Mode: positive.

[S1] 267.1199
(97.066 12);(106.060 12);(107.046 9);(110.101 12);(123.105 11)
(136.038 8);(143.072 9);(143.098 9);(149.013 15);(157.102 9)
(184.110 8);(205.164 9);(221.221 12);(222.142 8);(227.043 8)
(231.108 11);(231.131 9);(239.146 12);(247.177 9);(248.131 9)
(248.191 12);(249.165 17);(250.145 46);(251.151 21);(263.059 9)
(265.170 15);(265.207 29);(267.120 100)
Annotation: Tentative composition C12H20NaO5+. This ion alone may not settle the call. It comes off at 3.4 min.

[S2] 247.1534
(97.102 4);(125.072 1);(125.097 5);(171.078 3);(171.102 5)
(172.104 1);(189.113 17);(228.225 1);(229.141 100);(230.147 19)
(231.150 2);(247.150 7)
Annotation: Tentatively 9-(3-hydroxypropoxy)-9-oxononanoic acid, O=C(O)CCCCCCCC(=O)OCCCO (C12H22O5, [M+H]+). It comes off at 3.5 min.
Candidates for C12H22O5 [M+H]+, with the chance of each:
- 9-(3-hydroxypropoxy)-9-oxononanoic acid, O=C(O)CCCCCCCC(=O)OCCCO: 0.65
- 9-(2-hydroxypropoxy)-9-oxononanoic acid, CC(O)COC(=O)CCCCCCCC(=O)O: 0.03
- something else: 0.32
Fragment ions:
- 97.102: C7H13+
- 125.097: C8H13O+
- 171.102: C9H15O3+ (C3H8O2 lost)
- 189.113: C9H17O4+ (C3H6O lost)
- 229.141: C12H21O4+ (H2O lost)

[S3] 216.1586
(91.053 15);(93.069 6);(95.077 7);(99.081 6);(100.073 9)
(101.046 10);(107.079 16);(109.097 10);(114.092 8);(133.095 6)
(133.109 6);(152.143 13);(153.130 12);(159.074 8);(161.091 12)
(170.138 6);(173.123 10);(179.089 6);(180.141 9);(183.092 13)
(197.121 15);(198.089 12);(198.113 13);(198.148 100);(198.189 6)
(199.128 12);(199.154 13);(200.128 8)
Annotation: Ion C11H22NO3+, likely [M+H]+ of C11H21NO3; structure open. It comes off at 3.4 min.
Fragment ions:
- 91.053: C7H7+
- 93.069: C7H9+
- 99.081: C6H11O+
- 114.092: C6H12NO+
- 152.143: C10H18N+ (CH2O2 + H2O lost)
- 198.148: C11H20NO2+ (H2O lost)
- 200.128: C10H18NO3+ (CH4 lost)

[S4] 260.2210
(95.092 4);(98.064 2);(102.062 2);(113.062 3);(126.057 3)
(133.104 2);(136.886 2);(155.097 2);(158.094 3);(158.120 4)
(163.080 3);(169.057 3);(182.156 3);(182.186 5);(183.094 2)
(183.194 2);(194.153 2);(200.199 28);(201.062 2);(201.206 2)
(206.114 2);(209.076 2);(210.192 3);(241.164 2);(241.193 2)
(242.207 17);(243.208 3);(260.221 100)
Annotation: Tentative composition C14H30NO3+. It comes off at 3.4 min.

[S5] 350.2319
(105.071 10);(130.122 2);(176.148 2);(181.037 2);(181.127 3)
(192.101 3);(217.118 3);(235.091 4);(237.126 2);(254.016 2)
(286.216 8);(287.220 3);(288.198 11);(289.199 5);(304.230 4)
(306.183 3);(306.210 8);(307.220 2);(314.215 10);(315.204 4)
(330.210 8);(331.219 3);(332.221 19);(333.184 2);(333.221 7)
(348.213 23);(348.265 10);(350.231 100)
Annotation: Tentative composition C20H32NO4+. It comes off at 3.4 min.

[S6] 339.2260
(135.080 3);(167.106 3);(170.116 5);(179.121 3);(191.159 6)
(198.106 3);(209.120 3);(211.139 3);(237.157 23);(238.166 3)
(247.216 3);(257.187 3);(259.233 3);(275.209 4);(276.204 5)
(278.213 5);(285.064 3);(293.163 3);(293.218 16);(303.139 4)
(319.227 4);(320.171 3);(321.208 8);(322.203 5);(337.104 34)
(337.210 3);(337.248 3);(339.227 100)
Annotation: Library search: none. No formula scored well. Mass differences fit NH3 to 322.203, CH2O2 + H2O to 275.209. It comes off at 3.4 min.

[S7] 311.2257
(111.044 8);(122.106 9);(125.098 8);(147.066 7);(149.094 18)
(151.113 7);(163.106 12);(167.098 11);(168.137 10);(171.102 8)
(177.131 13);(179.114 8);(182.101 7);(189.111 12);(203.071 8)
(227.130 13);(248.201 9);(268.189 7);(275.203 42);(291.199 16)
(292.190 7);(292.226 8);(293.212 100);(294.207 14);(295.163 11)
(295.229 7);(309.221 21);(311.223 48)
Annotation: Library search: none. No formula scored well. Low-mass fragments fit 163.106 C6H15N2O3+, 151.113 C10H15O+, 125.098 C8H13O+. It comes off at 3.4 min.

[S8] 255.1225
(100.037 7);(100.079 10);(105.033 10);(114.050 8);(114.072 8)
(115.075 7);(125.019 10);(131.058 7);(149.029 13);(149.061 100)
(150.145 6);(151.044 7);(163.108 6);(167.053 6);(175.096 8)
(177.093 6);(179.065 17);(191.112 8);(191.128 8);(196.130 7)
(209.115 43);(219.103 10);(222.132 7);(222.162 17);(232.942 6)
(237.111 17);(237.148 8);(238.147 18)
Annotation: Tentative composition C13H19O5+. It comes off at 3.5 min.

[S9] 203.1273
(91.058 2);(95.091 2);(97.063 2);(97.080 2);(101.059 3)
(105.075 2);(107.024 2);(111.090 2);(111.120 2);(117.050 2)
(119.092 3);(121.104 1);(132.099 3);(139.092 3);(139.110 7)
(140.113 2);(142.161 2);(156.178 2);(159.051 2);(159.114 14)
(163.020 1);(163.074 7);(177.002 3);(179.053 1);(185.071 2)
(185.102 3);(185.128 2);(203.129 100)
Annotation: Ion formula C10H19O4+; adduct and structure open. A better scan would help confirm this. It comes off at 3.5 min.

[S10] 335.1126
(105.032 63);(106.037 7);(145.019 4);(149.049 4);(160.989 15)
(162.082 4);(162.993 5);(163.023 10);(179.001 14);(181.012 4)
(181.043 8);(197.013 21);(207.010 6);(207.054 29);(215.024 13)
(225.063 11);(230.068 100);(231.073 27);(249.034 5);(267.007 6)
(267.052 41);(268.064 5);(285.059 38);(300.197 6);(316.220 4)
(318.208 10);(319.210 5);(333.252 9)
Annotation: Likely metal adduct ion. It comes off at 3.3 min.

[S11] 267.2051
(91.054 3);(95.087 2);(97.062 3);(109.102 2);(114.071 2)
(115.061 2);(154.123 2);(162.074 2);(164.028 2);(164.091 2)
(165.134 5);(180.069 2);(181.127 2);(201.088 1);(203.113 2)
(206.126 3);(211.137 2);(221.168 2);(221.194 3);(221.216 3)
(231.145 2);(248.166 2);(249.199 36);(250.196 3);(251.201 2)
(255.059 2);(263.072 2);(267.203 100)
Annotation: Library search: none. Tentative formulas, best first: C15H27N2O2+ (score 0.19, explains 39%). It comes off at 3.3 min.

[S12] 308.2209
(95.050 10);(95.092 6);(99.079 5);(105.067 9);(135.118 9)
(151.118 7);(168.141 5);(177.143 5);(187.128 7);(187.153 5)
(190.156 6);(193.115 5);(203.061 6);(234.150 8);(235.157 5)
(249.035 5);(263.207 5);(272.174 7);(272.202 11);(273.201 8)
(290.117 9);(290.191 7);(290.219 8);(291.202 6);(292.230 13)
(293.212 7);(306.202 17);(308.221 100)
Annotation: Tentative composition C18H30NO3+. A better scan would help confirm this. It comes off at 3.4 min.

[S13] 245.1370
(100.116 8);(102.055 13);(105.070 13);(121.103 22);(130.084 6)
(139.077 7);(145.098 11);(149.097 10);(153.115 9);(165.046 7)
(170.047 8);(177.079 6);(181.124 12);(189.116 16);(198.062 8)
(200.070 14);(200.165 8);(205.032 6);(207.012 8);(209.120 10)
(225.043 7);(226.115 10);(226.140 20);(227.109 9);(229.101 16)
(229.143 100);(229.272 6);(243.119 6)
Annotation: Tentative composition C12H21O5+. A better scan would help confirm this. It comes off at 3.5 min.

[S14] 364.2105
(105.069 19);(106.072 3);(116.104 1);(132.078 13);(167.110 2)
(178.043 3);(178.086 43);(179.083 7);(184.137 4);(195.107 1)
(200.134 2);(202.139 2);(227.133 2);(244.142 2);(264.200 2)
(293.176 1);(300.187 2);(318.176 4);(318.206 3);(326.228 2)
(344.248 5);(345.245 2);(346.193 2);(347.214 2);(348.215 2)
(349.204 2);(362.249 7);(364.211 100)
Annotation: Tentative composition C20H30NO5+. It comes off at 3.4 min.
Fragment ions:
- 105.069: C8H9+
- 178.086: C10H12NO2+
- 318.206: C19H28NO3+ (CH2O2 lost)
- 364.211: C20H30NO5+ precursor

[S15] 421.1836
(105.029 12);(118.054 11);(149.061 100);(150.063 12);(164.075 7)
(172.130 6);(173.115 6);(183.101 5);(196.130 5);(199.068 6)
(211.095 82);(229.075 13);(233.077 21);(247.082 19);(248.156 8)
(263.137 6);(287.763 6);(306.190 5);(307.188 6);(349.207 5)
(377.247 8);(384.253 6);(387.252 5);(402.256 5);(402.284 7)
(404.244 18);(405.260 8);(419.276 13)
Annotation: Tentatively 2-(2-Hydroxyethoxy)ethyl benzoate, O=C(OCCOCCO)c1ccccc1 (C11H14O4, [2M+H]+). Class: Benzene and substituted derivatives. This ion alone may not settle the call. It comes off at 3.3 min.
Fragment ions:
- 149.061: C9H9O2+
- 183.101: C10H15O3+
- 211.095: C11H15O4+
- 247.082: C10H15O7+
- 307.188: C18H27O4+

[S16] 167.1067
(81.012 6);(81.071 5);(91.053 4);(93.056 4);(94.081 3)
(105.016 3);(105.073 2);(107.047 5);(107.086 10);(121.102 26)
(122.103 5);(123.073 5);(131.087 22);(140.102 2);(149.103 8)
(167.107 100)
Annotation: Ion C10H15O2+, likely [M+H]+ of C10H14O2; structure open. It comes off at 3.4 min.
Candidates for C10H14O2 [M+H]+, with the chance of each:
- Nepetalactone, CC1=COC(=O)C2C(C)CCC12: 0.29
- 8-oxatricyclo[5.3.1.02,6]undecan-9-one, O=C1CC2CC(O1)C1CCCC21: 0.12
- 4-oxahomoadamantan-5-one, O=C1OC2CC3CC(C2)CC1C3: 0.10
- something else: 0.49
Fragment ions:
- 81.071: C6H9+ (C4H6O2 lost)
- 91.053: C7H7+ (C3H8O2 lost)
- 107.086: C8H11+ (C2H4O2 lost)
- 121.102: C9H13+ (CH2O2 lost)
- 131.087: C10H11+ (2 H2O lost)
- 167.107: C10H15O2+ precursor

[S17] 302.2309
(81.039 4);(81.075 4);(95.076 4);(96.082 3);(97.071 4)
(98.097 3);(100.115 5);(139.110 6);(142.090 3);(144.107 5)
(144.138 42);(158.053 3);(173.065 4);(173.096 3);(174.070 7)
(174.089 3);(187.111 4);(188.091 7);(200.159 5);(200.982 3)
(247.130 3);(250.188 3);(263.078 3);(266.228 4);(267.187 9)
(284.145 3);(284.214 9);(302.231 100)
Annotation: Tentative composition C16H32NO4+. A better scan would help confirm this. It comes off at 3.5 min.

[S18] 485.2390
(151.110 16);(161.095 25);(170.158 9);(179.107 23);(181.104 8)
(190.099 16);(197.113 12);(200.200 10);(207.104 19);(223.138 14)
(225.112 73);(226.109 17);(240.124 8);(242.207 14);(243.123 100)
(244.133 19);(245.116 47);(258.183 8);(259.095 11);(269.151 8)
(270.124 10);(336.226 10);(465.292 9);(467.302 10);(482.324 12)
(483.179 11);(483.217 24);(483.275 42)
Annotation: Tentative composition C24H37O10+. This ion alone may not settle the call. It comes off at 3.5 min.
Fragment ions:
- 151.110: C10H15O+
- 161.095: C11H13O+
- 179.107: C11H15O2+
- 207.104: C12H15O3+
- 225.112: C12H17O4+
- 243.123: C12H19O5+
- 245.116: C15H17O3+
- 259.095: C15H15O4+

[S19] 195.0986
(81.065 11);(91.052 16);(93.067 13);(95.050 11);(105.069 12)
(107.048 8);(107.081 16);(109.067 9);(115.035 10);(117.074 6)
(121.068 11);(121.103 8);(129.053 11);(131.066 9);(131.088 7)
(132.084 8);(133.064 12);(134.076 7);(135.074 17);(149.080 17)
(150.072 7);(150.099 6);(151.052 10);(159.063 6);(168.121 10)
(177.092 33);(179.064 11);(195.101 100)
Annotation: Ion formula C9H16NaO3+; adduct and structure open. This ion alone may not settle the call. It comes off at 3.3 min.

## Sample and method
Organism or sample type: Homo sapiens
Acquired on: maXis
Method: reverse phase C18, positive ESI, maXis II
Material: skin swab
Treatment: decomposition of donor body outdoors
Extract: 80% methanol
Clinical group: deceased
Project: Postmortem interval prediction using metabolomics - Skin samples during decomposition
